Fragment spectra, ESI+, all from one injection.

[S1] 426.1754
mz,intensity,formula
85.029,3,
121.028,15,C7H5O2+
126.091,15,C7H12NO+
264.123,100,C14H18NO4+
306.133,9,C16H20NO5+
336.938,7,
426.175,54,C20H28NO9+ precursor
Assignment: C20H28NO9+; most likely C20H27NO9 as [M+H]+. No structure assigned. Elutes at 3.2 min.

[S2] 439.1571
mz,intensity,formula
50.947,1,
58.947,1,
76.873,1,
86.009,1,
86.105,1,
91.875,2,
114.103,3,
115.087,2,
144.066,2,
147.044,5,C9H7O2+
203.052,2,C6H12NaO6+
218.118,3,
235.144,5,
260.140,7,C16H20O3+•
277.165,14,C13H25O6+
288.933,2,
301.165,2,C15H25O6+
302.150,2,C18H22O4+•
308.050,1,C12H13NaO8+•
308.839,2,
343.174,2,C17H27O7+ loss of C2HNaO3
381.285,1,
403.198,2,
413.912,2,
439.156,100,C19H28NaO10+ precursor
Assignment: C19H28NaO10+; most likely C19H28O10 as [M+Na]+. No structure assigned. This ion alone may not settle the call. Elutes at 3.3 min.

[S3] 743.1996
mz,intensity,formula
185.042,29,C6H10NaO5+
221.042,12,C9H10NaO5+
336.859,15,
336.898,21,
338.180,8,
341.064,7,C16H14NaO7+
383.094,100,C15H20NaO10+
457.995,7,
548.184,8,
558.457,8,
630.351,7,
Assignment: Ion formula probably C30H40NaO20+. Elutes at 3.4 min.

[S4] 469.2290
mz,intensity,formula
114.102,9,C5H12N3+
115.087,5,C5H11N2O+
144.020,3,
144.065,3,C6H10NO3+
155.129,3,C7H15N4+
162.076,4,C6H12NO4+
177.054,35,C10H9O3+
205.081,3,C7H13N2O5+
221.139,3,
232.069,3,
248.128,4,C14H18NO3+
265.154,6,C14H21N2O3+
269.847,3,
277.819,3,
286.865,3,
290.149,19,C15H20N3O3+
307.177,32,C15H23N4O3+
331.176,4,C17H23N4O3+
332.159,6,C17H22N3O4+
336.896,5,
336.933,6,
336.991,3,
349.186,8,
373.183,3,
424.732,3,
433.208,4,C21H29N4O6+ loss of 2 H2O
463.234,3,
469.228,100,C21H33N4O8+ precursor
Assignment: C21H33N4O8+; most likely C21H32N4O8 as [M+H]+. No structure assigned. Elutes at 3.4 min.

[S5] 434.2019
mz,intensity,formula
57.034,5,C3H5O+
75.044,6,C3H7O2+
85.029,5,C4H5O2+
119.049,3,
131.049,62,C9H7O+
137.060,6,C8H9O2+
148.052,4,
151.075,4,
161.060,3,
163.075,100,C10H11O2+
166.062,7,
179.070,7,C10H11O3+
181.086,47,C10H13O3+
207.101,3,
219.102,4,
237.112,17,C13H17O4+
255.122,65,C13H19O5+
Assignment: Tentatively COc1cc(C=CCO)ccc1OC(CO)COC1OC(CO)C(O)C(O)C1O or a related isomer (C19H28O10, [M+NH4]+). Elutes at 3.6 min.
Structure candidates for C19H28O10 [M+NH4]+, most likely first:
- 28% COc1cc(C=CCO)ccc1OC(CO)COC1OC(CO)C(O)C(O)C1O
- 13% COc1cc(C=CCOC(CO)COC2OC(CO)C(O)C(O)C2O)ccc1O
- 59% not listed

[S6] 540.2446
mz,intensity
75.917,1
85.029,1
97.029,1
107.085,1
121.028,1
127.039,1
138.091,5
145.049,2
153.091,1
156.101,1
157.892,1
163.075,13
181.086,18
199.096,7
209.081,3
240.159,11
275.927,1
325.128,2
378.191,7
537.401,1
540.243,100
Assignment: Neutral losses: C6H10O5 to 378.191. By mass alone: 145.049 C6H9O4+, 138.091 C8H12NO+, 127.039 C6H7O3+. Candidate ion formulas, none certain: C26H38NO11+ (87% of fragment height). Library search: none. Elutes at 3.8 min.

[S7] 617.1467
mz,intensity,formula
167.070,6,C9H11O3+
383.147,4,
384.152,11,
386.168,3,
402.162,9,
479.094,12,C23H20NaO10+
497.104,19,C23H22NaO11+
509.106,15,
527.115,12,C24H24NaO12+ loss of C3H6O3
563.117,9,
581.125,24,
599.136,100,C27H28NaO14+ loss of H2O
617.147,97,C27H30NaO15+ precursor
Assignment: [M+Na]+ of C27H30O15, probably Vicenin 2, O=c1cc(-c2ccc(O)cc2)oc2c(C3OC(CO)C(O)C(O)C3O)c(O)c(C3OC(CO)C(O)C(O)C3O)c(O)c12. Likely class: Flavonoids. Elutes at 3.8 min.
Structure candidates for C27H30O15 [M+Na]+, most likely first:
- 81% Vicenin 2, O=c1cc(-c2ccc(O)cc2)oc2c(C3OC(CO)C(O)C(O)C3O)c(O)c(C3OC(CO)C(O)C(O)C3O)c(O)c12
- 4% O=c1c(-c2ccc(O)cc2)coc2c(C3OC(CO)C(O)C(O)C3O)c(O)c(C3OC(CO)C(O)C(O)C3O)c(O)c12
- 15% not listed

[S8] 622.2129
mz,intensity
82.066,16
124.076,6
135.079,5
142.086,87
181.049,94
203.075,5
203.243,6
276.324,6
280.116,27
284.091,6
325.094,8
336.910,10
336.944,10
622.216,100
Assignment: By mass alone: 142.086 C7H12NO2+, 124.076 C7H10NO+, 82.066 C5H8N+. No formula scored well. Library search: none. Elutes at 3.8 min.

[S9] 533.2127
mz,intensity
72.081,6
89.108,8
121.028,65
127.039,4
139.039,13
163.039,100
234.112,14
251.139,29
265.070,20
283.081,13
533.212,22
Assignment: Candidate ion formulas, none certain: C26H33N2O10+ (94% of fragment height). Assuming C26H33N2O10+: fragments: 283.081 C13H15O7+, 265.070 C13H13O6+, 251.139 C13H19N2O3+, 234.112 C13H16NO3+, 163.039 C9H7O3+, 139.039 C7H7O3+, 121.028 C7H5O2+, 89.108 C4H13N2+, 72.081 C4H10N+. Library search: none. Elutes at 3.8 min.

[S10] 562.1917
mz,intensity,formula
70.066,5,C4H8N+
82.066,19,C5H8N+
109.029,3,
121.028,96,C7H5O2+
124.075,3,
139.039,8,C7H7O3+
142.086,100,C7H12NO2+
265.070,20,C13H13O6+
280.117,70,C14H18NO5+
283.081,7,C13H15O7+
322.128,3,
562.193,67,C27H32NO12+ precursor
Assignment: Ion formula probably C27H32NO12+. Elutes at 3.9 min.

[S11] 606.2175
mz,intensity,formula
82.066,3,C5H8N+
115.116,2,
119.979,2,
121.028,13,C7H5O2+
126.091,14,C7H12NO+
135.044,3,C8H7O2+
151.038,15,C8H7O3+
156.102,41,C8H14NO2+
175.926,2,
181.049,5,C9H9O4+
200.017,2,
265.070,4,C13H13O6+
294.133,8,C15H20NO5+
324.144,35,C16H22NO6+
374.453,2,
388.231,2,
537.534,3,
606.218,100,C29H36NO13+ precursor
Assignment: Ion formula probably C29H36NO13+. Elutes at 4.0 min.

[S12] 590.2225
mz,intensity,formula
82.066,2,C5H8N+
91.055,2,C7H7+
93.070,19,C7H9+
110.097,40,C7H12N+
121.029,4,C7H5O2+
140.107,7,C8H14NO+
156.102,2,C8H14NO2+
181.049,8,C9H9O4+
248.127,8,C14H18NO3+
294.132,2,
308.149,5,C16H22NO5+
336.807,1,
336.840,2,
336.873,1,
549.625,1,
590.222,100,C29H36NO12+ precursor
Assignment: Ion formula probably C29H36NO12+. This ion alone may not settle the call. Elutes at 4.0 min.

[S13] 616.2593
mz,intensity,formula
167.070,82,C9H11O3+
173.060,6,C11H9O2+
181.086,11,C10H13O3+
187.075,7,C12H11O2+
193.086,7,C11H13O3+
205.086,29,C12H13O3+
215.070,3,
217.085,31,C13H13O3+
219.101,8,C13H15O3+
229.086,7,C14H13O3+
231.101,19,C14H15O3+
235.095,5,
247.096,21,C14H15O4+
249.112,11,C14H17O4+
265.107,6,C14H17O5+
279.100,3,
291.101,7,C19H15O3+
299.092,3,
307.096,6,C19H15O4+
315.085,3,
319.097,7,C20H15O4+
323.127,8,C20H19O4+
330.109,34,C18H18O6+•
331.118,8,C18H19O6+
339.122,8,
343.117,4,
351.122,16,
353.138,4,
368.125,7,
369.134,5,
371.149,10,
383.148,100,
385.164,21,
401.159,43,
Assignment: C28H42NO14+; most likely C28H38O14 as [M+NH4]+. No structure assigned. Likely class: Lignan glycosides. Elutes at 4.0 min.

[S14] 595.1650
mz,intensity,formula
283.059,9,
313.069,10,
325.069,14,C18H13O6+
337.070,16,C19H13O6+
355.080,31,C19H15O7+
367.081,27,C20H15O7+
379.080,26,
385.092,14,C20H17O8+
391.079,10,
393.095,5,
397.091,9,C21H17O8+
403.082,8,
409.091,53,
415.102,4,C21H19O9+
421.091,55,
427.103,5,C22H19O9+
433.092,7,C24H17O8+
439.102,100,
445.092,3,
451.104,6,C24H19O9+
457.112,66,C23H21O10+
463.100,14,
469.110,4,
475.105,9,
481.112,4,C25H21O10+
487.117,11,
493.110,9,
505.117,10,C20H25O15+ loss of C7H6
511.123,24,C26H23O11+ loss of CH8O4
523.122,16,C27H23O11+ loss of H8O4
529.130,12,
541.133,51,C27H25O12+ loss of 3 H2O
559.143,22,C27H27O13+ loss of 2 H2O
577.153,8,C27H29O14+ loss of H2O
Assignment: Ion formula C27H31O15+; adduct and structure open. Elutes at 4.0 min.

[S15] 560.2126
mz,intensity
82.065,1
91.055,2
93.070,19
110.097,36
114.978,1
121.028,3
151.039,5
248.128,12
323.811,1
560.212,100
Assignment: Candidate ion formulas, none certain: C28H34NO11+ (84% of fragment height). Assuming C28H34NO11+: assigned ions: 248.128 C14H18NO3+, 151.039 C8H7O3+, 121.028 C7H5O2+, 110.097 C7H12N+, 93.070 C7H9+, 91.055 C7H7+, 82.065 C5H8N+. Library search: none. Elutes at 4.0 min.

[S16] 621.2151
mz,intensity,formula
85.029,2,C4H5O2+
115.086,2,
115.141,2,
161.059,2,C10H9O2+
167.069,3,C7H12NaO3+
177.055,3,C10H9O3+
179.070,4,C10H11O3+
187.038,5,C11H7O3+
191.070,10,C11H11O3+
192.078,34,C11H12O3+•
193.087,3,C11H13O3+
209.081,10,C11H13O4+
210.087,7,
321.076,3,C19H13O5+
341.103,10,
353.100,14,C18H18NaO6+
371.112,39,C20H19O7+
459.210,8,
543.184,2,
604.234,2,
621.211,100,C28H38NaO14+ precursor
Assignment: Ion formula probably C28H38NaO14+. Elutes at 4.0 min.

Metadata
Species: Capsicum annuum
MS platform: Orbitrap Fusion
Study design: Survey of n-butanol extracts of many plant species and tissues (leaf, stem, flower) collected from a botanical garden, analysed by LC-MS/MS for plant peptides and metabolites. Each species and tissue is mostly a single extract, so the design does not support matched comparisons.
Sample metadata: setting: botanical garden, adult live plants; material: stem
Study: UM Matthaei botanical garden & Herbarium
Keywords: Plant peptides
